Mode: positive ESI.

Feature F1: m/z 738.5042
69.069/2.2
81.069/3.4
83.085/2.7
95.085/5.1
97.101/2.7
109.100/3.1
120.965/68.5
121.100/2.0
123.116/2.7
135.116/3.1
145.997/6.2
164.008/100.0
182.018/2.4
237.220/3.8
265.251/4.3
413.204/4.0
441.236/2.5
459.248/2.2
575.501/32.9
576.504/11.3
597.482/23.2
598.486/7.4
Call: C39H74NNaO8P+; most likely C39H74NO8P as [M+Na]+. No structure assigned. Likely class: Glycerophospholipids. (p = 0.89). Retention time: 631 s.
Peak assignments: 575.501: C37H67O4+ (loss of C2H7NNaO4P) | 265.251: C18H33O+ | 164.008: C2H8NNaO4P+ | 145.997: C2H6NNaO3P+ | 95.085: C7H11+

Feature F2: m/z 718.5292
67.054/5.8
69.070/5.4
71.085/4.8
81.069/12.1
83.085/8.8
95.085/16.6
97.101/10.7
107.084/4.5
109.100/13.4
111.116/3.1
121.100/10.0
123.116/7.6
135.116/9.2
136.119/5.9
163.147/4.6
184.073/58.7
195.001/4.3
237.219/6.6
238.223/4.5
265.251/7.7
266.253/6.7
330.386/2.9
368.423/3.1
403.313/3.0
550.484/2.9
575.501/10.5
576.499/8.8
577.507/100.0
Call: Precursor loses C2H8NO4P to 577.507. Fragments with one fitting formula: 135.116 C10H15+, 123.116 C9H15+, 121.100 C9H13+, 109.100 C8H13+, 97.101 C7H13+, 95.085 C7H11+, 83.085 C6H11+, 81.069 C6H9+, 69.070 C5H9+, 67.054 C5H7+. Retention time: 634 s.

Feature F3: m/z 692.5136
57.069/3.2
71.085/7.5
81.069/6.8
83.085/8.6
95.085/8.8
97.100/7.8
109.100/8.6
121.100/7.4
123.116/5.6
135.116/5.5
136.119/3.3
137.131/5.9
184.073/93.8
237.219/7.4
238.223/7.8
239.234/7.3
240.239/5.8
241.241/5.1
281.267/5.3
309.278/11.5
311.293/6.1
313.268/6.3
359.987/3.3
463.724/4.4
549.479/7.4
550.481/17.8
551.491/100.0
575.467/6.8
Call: Best ion formula, uncertain: C37H73NO8P+. What was isolated is the M+2 isotope of that ion. (p = 0.54). Retention time: 635 s.

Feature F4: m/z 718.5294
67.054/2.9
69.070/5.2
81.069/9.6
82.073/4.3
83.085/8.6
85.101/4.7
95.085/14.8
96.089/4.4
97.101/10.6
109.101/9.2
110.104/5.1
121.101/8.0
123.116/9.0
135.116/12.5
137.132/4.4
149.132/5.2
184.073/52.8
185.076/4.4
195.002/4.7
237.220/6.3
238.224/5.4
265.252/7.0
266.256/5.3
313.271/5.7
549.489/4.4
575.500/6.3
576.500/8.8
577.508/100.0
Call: Precursor loses C2H8NO4P to 577.508. Fragments with one fitting formula: 135.116 C10H15+, 123.116 C9H15+, 109.101 C8H13+, 97.101 C7H13+, 95.085 C7H11+, 83.085 C6H11+, 81.069 C6H9+, 69.070 C5H9+. Retention time: 635 s.

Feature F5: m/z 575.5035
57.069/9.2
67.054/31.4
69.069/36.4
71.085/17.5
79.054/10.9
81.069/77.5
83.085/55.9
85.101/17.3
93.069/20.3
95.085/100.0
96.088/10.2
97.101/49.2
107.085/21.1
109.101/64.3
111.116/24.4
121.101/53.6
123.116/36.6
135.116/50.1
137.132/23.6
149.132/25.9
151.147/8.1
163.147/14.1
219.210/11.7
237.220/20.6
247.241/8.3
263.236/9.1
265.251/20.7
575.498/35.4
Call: C37H67O4+; most likely C37H68O5 as [M+H-H2O]+. No structure assigned. (p = 0.75). Retention time: 639 s.
Peak assignments: 575.498: C37H67O4+ precursor | 265.251: C18H33O+ | 263.236: C18H31O+ | 247.241: C18H31+ | 237.220: C16H29O+ | 219.210: C16H27+ | 163.147: C12H19+ | 151.147: C11H19+ | 149.132: C11H17+ | 137.132: C10H17+ | 135.116: C10H15+ | 123.116: C9H15+ | 121.101: C9H13+ | 111.116: C8H15+ | 109.101: C8H13+ | 107.085: C8H11+ | 97.101: C7H13+ | 95.085: C7H11+ | 93.069: C7H9+ | 85.101: C6H13+ | 83.085: C6H11+ | 81.069: C6H9+ | 79.054: C6H7+ | 71.085: C5H11+ | 69.069: C5H9+ | 67.054: C5H7+ | 57.069: C4H9+

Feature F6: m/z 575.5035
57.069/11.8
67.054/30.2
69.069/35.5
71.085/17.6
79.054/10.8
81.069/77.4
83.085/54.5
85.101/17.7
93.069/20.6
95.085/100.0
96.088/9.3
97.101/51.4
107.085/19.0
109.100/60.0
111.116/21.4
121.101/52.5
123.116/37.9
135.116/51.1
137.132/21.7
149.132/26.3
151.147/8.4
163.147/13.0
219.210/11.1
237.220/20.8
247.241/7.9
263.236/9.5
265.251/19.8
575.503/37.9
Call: C37H67O4+; most likely C37H68O5 as [M+H-H2O]+. No structure assigned. (p = 0.75). Retention time: 640 s.
Peak assignments: 575.503: C37H67O4+ precursor | 265.251: C18H33O+ | 263.236: C18H31O+ | 247.241: C18H31+ | 237.220: C16H29O+ | 219.210: C16H27+ | 163.147: C12H19+ | 151.147: C11H19+ | 149.132: C11H17+ | 137.132: C10H17+ | 135.116: C10H15+ | 123.116: C9H15+ | 121.101: C9H13+ | 111.116: C8H15+ | 109.100: C8H13+ | 107.085: C8H11+ | 97.101: C7H13+ | 95.085: C7H11+ | 93.069: C7H9+ | 85.101: C6H13+ | 83.085: C6H11+ | 81.069: C6H9+ | 79.054: C6H7+ | 71.085: C5H11+ | 69.069: C5H9+ | 67.054: C5H7+ | 57.069: C4H9+

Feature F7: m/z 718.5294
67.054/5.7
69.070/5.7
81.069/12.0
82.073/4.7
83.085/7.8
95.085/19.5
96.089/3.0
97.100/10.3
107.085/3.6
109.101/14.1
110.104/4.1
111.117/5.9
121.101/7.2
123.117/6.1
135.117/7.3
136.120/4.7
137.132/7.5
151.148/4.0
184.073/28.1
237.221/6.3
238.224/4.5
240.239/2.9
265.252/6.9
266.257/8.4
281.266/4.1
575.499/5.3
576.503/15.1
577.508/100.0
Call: Precursor loses C2H8NO4P to 577.508. Fragments with one fitting formula: 137.132 C10H17+, 135.117 C10H15+, 123.117 C9H15+, 111.117 C8H15+, 109.101 C8H13+, 97.100 C7H13+, 95.085 C7H11+, 83.085 C6H11+, 81.069 C6H9+, 69.070 C5H9+, 67.054 C5H7+. Retention time: 646 s.

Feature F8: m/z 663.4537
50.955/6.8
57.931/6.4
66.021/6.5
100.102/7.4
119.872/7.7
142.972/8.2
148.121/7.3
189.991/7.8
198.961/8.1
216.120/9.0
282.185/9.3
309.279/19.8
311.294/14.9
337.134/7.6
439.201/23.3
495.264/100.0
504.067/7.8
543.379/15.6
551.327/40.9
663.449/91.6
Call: [M+H]+ of C42H63O4P; a weak lead is Tris(2,4-di-tert-butylphenyl)phosphate, CC(C)(C)c1ccc(OP(=O)(Oc2ccc(C(C)(C)C)cc2C(C)(C)C)Oc2ccc(C(C)(C)C)cc2C(C)(C)C)c(C(C)(C)C)c1 or something close to it. (p = 0.51). Retention time: 665 s.
Ranked candidates for C42H63O4P [M+H]+: Tris(2,4-di-tert-butylphenyl)phosphate, CC(C)(C)c1ccc(OP(=O)(Oc2ccc(C(C)(C)C)cc2C(C)(C)C)Oc2ccc(C(C)(C)C)cc2C(C)(C)C)c(C(C)(C)C)c1, p=44% | not listed, p=56%
Peak assignments: 663.449: C42H64O4P+ precursor | 551.327: C34H48O4P+ (loss of C8H16) | 495.264: C30H40O4P+ (loss of C12H24) | 439.201: C26H32O4P+

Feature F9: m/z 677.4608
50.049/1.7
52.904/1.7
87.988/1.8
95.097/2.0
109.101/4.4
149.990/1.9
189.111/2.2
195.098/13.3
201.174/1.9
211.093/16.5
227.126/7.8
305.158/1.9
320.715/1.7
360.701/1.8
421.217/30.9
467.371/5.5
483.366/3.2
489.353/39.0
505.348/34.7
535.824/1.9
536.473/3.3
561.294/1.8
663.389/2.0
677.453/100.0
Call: Best ion formula, uncertain: C37H66NaO9+. Retention time: 682 s.
Peak assignments: 677.453: C37H66NaO9+ precursor | 505.348: C28H50NaO6+ (loss of C9H16O3) | 489.353: C28H50NaO5+ (loss of C9H16O4) | 483.366: C28H51O6+ (loss of C9H15NaO3) | 467.371: C28H51O5+ | 421.217: C21H34NaO7+ | 305.158: C14H25O7+ | 227.126: C12H19O4+ | 211.093: C9H16NaO4+ | 195.098: C9H16NaO3+ | 189.111: C9H17O4+ | 109.101: C8H13+

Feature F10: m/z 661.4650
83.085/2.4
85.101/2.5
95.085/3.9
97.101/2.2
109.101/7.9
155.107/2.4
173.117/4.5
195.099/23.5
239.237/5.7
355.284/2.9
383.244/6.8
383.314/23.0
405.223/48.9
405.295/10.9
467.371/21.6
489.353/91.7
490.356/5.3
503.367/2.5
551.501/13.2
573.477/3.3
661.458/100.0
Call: Best ion formula, uncertain: C37H66NaO8+. Retention time: 703 s.
Peak assignments: 661.458: C37H66NaO8+ precursor | 489.353: C28H50NaO5+ (loss of C9H16O3) | 467.371: C28H51O5+ (loss of C9H15NaO3) | 405.295: C23H42NaO4+ | 405.223: C21H34NaO6+ | 383.314: C23H43O4+ | 195.099: C9H16NaO3+ | 173.117: C9H17O3+ | 109.101: C8H13+ | 95.085: C7H11+

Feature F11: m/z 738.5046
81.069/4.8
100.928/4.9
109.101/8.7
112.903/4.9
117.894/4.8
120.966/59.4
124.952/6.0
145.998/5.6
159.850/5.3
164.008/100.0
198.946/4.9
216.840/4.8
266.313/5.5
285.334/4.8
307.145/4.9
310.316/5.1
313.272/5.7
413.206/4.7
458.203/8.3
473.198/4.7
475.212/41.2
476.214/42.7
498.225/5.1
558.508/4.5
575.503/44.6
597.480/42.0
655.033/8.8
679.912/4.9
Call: C39H74NNaO8P+; most likely C39H74NO8P as [M+Na]+. No structure assigned. Retention time: 837 s.

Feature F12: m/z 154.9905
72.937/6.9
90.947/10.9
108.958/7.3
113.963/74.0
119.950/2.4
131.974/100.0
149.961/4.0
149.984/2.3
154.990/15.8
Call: Likely inorganic or metal-containing ion. (p = 0.80). Retention time: 839 s.

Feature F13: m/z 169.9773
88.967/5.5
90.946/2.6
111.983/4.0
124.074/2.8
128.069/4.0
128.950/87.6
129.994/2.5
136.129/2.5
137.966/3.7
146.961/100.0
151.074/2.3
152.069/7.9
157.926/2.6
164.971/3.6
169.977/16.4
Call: Likely inorganic or metal-containing ion. (p = 0.80). Retention time: 842 s.

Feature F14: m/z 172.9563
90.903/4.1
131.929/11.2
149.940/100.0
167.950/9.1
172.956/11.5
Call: Likely inorganic or metal-containing ion. (p = 0.80). Retention time: 843 s.

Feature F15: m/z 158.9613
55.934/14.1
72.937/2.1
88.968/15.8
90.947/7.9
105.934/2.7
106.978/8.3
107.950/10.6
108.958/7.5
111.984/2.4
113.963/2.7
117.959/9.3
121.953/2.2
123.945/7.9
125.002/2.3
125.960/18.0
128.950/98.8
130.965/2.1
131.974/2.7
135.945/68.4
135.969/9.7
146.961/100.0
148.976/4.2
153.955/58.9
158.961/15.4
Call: Likely inorganic or metal-containing ion. (p = 0.80). Retention time: 844 s.

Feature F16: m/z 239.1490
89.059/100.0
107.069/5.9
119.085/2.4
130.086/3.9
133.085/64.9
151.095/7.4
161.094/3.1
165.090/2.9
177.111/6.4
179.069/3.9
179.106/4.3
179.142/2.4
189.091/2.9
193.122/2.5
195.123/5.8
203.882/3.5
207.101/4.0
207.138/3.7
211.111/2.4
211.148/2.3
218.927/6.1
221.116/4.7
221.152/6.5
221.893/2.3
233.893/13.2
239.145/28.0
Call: [M+H]+ of C10H22O6; a weak lead is pentaethylene glycol, OCCOCCOCCOCCOCCO or something close to it. This scan alone may not settle the call. (p = 0.55). Retention time: 849 s.
Ranked candidates for C10H22O6 [M+H]+: pentaethylene glycol, OCCOCCOCCOCCOCCO, p=38% | not listed, p=62%
Peak assignments: 239.145: C10H23O6+ precursor | 195.123: C8H19O5+ (loss of C2H4O) | 177.111: C8H17O4+ (loss of C2H6O2) | 151.095: C6H15O4+ (loss of C4H8O2) | 133.085: C6H13O3+ (loss of C4H10O3) | 107.069: C4H11O3+ (loss of C6H12O3) | 89.059: C4H9O2+ (loss of C6H14O4)

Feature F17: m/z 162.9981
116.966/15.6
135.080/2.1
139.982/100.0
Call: Likely inorganic or metal-containing ion. (p = 0.80). Retention time: 851 s.

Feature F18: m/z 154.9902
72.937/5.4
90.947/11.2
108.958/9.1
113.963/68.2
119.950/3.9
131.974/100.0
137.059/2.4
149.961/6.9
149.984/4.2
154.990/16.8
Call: Likely inorganic or metal-containing ion. (p = 0.80). Retention time: 852 s.

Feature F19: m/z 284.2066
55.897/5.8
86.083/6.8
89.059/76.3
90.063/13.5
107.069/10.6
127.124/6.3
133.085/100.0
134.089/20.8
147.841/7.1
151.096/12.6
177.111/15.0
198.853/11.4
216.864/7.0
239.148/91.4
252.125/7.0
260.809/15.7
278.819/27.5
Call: Best ion formula, uncertain: C12H30NO6+. The call may need more than this one scan. (p = 0.68). Retention time: 854 s.
Peak assignments: 239.148: C10H23O6+ (loss of C2H7N) | 151.096: C6H15O4+ (loss of C6H15NO2) | 133.085: C6H13O3+ (loss of C6H17NO3) | 107.069: C4H11O3+ (loss of C8H19NO3) | 89.059: C4H9O2+ (loss of C8H21NO4)

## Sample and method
Acquired on: LTQ Orbitrap Elite
Study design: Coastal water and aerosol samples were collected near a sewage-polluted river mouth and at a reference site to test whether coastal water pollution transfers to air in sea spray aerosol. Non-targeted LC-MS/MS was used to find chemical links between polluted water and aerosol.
Run type: pooled QC
Title: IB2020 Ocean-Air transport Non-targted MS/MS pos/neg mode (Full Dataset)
